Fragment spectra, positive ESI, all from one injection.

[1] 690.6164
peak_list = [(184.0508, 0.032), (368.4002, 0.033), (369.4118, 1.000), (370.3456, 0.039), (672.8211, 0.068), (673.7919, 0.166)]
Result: Ion formula probably C47H80NO2+. A better scan would help confirm this. Elutes at 72.1 min.

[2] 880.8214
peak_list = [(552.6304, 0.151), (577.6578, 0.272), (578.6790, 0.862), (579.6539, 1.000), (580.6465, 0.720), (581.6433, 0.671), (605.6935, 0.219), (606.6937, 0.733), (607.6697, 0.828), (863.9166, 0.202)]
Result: Ion formula probably C55H108NO6+. The selected precursor is its M+2 isotope peak. Elutes at 71.8 min.

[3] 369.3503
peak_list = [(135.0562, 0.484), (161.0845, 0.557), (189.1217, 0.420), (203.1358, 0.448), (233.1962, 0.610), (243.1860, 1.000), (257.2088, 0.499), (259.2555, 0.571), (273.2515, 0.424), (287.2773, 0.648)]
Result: Composition C27H45+; not identified further. A better scan would help confirm this. Some main peaks are unassigned, so the spectrum may be mixed. Elutes at 72.1 min.

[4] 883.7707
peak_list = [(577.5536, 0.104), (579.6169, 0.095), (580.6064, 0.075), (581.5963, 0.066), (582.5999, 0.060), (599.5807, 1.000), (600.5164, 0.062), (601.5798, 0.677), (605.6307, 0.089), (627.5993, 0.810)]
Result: Composition C55H104NaO6+; not identified further. A better scan would help confirm this. Elutes at 72.0 min.

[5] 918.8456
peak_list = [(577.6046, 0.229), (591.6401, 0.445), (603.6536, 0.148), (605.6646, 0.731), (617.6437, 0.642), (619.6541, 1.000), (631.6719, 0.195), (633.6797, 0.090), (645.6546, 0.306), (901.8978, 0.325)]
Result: Ion formula probably C58H112NO6+. Elutes at 72.2 min.

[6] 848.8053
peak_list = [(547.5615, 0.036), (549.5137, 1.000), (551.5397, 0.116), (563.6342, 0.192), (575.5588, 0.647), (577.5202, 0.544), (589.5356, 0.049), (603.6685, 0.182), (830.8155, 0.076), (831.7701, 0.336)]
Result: Ion formula probably C54H106NO5+. Elutes at 72.0 min.

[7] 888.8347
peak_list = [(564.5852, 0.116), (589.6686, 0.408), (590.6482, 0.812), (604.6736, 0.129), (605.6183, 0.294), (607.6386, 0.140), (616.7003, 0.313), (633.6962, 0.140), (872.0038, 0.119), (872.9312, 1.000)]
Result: Ion formula probably C57H110NO5+. A better scan would help confirm this. Elutes at 72.4 min.

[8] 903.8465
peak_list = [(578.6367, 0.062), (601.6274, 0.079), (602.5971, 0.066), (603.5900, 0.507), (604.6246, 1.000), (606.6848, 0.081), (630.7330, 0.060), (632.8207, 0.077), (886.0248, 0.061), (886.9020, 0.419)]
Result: Ion formula probably C57H111N2O5+. This ion alone may not settle the call. Elutes at 72.3 min.
Peak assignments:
  601.6274 = C42H81O+

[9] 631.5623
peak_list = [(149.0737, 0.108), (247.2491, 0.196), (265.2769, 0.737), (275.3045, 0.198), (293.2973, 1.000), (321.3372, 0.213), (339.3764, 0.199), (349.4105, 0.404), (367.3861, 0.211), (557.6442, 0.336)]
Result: Ion formula probably C41H75O4+. A better scan would help confirm this. Elutes at 71.9 min.

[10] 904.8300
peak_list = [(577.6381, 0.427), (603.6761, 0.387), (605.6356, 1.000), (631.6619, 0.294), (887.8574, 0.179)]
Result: Ion formula probably C57H110NO6+. Elutes at 71.8 min.

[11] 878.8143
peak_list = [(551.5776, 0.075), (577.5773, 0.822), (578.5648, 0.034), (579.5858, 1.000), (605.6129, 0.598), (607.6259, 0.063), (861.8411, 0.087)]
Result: Ion formula probably C55H108NO6+. A better scan would help confirm this. Elutes at 72.2 min.

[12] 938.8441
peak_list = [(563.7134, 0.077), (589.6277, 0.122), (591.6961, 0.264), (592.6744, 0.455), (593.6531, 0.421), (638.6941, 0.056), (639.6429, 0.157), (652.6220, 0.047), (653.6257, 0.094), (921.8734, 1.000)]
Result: Ion formula probably C61H110NO5+. The selected precursor is its M+2 isotope peak. Elutes at 72.1 min.

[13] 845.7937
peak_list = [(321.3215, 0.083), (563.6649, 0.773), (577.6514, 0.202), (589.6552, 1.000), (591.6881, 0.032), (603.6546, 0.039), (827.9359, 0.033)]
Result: Ion formula probably C55H105O5+. A better scan would help confirm this. Elutes at 72.3 min.

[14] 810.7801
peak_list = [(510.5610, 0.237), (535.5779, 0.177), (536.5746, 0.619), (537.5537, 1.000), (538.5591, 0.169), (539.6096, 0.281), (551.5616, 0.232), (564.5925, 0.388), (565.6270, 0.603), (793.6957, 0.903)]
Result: Ion formula probably C51H102NO5+. The selected precursor is its M+2 isotope peak. Elutes at 71.7 min.

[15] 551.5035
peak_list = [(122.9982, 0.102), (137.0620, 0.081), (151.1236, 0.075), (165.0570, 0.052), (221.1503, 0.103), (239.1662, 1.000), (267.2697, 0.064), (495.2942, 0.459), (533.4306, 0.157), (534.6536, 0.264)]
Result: [M+H]+ of C36H62N4; a weak lead is Octenidine, CCCCCCCCN=c1ccn(CCCCCCCCCCn2ccc(=NCCCCCCCC)cc2)cc1 or something close to it. Elutes at 72.1 min.

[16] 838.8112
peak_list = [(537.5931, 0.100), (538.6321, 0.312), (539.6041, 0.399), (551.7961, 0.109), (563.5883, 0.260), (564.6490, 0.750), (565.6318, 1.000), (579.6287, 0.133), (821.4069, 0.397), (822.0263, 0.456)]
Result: Ion formula probably C53H106NO5+. The selected precursor is its M+2 isotope peak. Elutes at 72.3 min.

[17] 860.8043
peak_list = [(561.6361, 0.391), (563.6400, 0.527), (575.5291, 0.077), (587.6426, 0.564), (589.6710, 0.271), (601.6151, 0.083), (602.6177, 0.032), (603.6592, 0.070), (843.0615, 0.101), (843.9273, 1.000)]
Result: Ion formula probably C55H106NO5+. A better scan would help confirm this. Elutes at 71.8 min.

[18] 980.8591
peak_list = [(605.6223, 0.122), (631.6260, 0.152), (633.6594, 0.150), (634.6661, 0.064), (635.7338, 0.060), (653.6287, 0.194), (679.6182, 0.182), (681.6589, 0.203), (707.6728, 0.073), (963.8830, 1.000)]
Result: Ion formula probably C63H114NO6+. A better scan would help confirm this. Elutes at 71.7 min.

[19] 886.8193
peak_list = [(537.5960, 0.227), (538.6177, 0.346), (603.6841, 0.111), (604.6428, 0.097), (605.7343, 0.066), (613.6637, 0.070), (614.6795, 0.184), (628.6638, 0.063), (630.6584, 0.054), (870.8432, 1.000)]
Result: Ion formula probably C57H108NO5+. A better scan would help confirm this. Some main peaks are unassigned, so the spectrum may be mixed. Elutes at 72.1 min.

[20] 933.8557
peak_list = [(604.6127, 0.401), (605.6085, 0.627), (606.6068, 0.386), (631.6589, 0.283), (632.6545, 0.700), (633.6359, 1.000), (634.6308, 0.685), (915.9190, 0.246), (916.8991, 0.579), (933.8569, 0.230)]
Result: Ion formula probably C58H113N2O6+. A better scan would help confirm this. Elutes at 72.0 min.

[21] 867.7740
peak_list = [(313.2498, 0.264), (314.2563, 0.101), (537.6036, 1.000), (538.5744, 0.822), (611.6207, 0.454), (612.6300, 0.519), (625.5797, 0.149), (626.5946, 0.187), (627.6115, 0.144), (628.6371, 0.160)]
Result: Ion formula probably C57H103O5+. A better scan would help confirm this. Some main peaks are unassigned, so the spectrum may be mixed. Elutes at 71.6 min.

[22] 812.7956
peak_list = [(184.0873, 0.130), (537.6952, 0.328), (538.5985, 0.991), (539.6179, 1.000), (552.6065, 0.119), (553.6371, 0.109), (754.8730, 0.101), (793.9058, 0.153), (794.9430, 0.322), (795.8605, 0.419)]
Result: Ion formula probably C51H104NO5+. The selected precursor is its M+2 isotope peak. Elutes at 72.4 min.

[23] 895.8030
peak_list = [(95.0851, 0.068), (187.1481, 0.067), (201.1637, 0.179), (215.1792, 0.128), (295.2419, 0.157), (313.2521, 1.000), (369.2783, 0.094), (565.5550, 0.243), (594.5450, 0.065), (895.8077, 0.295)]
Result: Low-mass fragments fit 95.0851 C7H11+. Elutes at 72.3 min.

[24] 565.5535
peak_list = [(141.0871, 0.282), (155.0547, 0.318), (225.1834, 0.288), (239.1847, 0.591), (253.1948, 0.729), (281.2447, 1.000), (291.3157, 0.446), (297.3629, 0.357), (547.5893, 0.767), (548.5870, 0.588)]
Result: Unassigned. Elutes at 72.1 min.

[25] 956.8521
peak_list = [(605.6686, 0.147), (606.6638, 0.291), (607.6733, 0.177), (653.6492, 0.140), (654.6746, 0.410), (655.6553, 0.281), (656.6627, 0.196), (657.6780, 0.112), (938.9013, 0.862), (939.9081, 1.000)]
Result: Composition C61H112NO6+; not identified further. The selected precursor is its M+2 isotope peak. Elutes at 71.7 min.

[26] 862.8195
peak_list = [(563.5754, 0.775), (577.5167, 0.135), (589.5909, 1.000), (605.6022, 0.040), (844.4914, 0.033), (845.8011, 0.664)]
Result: Ion formula probably C55H108NO5+. Elutes at 72.2 min.
Peak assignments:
  563.5754 = C38H75O2+
  577.5167 = C37H69O4+
  589.5909 = C40H77O2+

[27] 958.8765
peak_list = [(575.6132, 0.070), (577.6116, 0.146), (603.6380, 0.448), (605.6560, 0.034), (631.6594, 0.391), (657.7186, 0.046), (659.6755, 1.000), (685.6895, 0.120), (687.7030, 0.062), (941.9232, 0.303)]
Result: Ion formula probably C61H116NO6+. A better scan would help confirm this. Elutes at 72.4 min.

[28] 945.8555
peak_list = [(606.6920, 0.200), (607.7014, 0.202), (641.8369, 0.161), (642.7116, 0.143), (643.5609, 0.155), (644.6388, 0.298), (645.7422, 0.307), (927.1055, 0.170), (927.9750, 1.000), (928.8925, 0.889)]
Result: Ion formula probably C59H113N2O6+. This ion alone may not settle the call. Elutes at 71.8 min.

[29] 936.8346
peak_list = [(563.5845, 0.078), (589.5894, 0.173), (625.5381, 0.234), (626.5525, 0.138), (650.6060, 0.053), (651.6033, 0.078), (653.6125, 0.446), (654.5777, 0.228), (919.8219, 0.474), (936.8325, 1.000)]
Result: Ion formula probably C61H110NO5+. A better scan would help confirm this. Elutes at 71.8 min.

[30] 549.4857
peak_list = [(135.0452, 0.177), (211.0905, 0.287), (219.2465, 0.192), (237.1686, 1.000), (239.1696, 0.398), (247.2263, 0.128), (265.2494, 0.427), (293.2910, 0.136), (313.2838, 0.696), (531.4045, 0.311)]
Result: Composition C35H65O4+; not identified further. A better scan would help confirm this. Elutes at 71.7 min.

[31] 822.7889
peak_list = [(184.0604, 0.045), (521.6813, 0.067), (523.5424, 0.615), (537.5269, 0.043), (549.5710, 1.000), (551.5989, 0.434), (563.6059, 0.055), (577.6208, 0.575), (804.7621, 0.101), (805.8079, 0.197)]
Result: Ion formula probably C52H104NO5+. Elutes at 72.0 min.

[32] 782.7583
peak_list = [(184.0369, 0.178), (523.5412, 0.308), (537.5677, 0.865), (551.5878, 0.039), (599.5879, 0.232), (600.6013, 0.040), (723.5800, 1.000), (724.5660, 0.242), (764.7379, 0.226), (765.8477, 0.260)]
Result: Ion formula probably C49H100NO5+. Elutes at 71.7 min.

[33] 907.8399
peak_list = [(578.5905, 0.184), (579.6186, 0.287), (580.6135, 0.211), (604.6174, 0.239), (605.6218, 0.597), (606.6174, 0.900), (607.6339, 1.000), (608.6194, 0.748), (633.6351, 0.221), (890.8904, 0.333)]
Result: Ion formula probably C56H111N2O6+. This ion alone may not settle the call. Elutes at 71.8 min.
Peak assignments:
  579.6186 = C38H79N2O+
  605.6218 = C41H81O2+
  606.6174 = C40H80NO2+

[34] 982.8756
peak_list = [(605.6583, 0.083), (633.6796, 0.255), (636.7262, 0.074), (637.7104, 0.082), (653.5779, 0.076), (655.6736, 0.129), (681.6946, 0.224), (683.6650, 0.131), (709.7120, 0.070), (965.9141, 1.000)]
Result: Ion formula probably C63H116NO6+. Some main peaks are unassigned, so the spectrum may be mixed. Elutes at 72.3 min.

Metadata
Organism: Homo sapiens
MS platform: LTQ Orbitrap Velos
Preparation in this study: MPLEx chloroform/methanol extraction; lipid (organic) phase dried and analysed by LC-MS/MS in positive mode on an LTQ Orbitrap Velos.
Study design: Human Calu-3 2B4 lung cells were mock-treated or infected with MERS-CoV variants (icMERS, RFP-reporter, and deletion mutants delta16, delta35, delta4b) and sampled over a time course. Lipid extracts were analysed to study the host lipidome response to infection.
Material: Calu-3 2B4 cells
Method: lipidomics, positive mode
Time: 3 hours
Treatment: MERS-CoV delta35 mutant infection
Title: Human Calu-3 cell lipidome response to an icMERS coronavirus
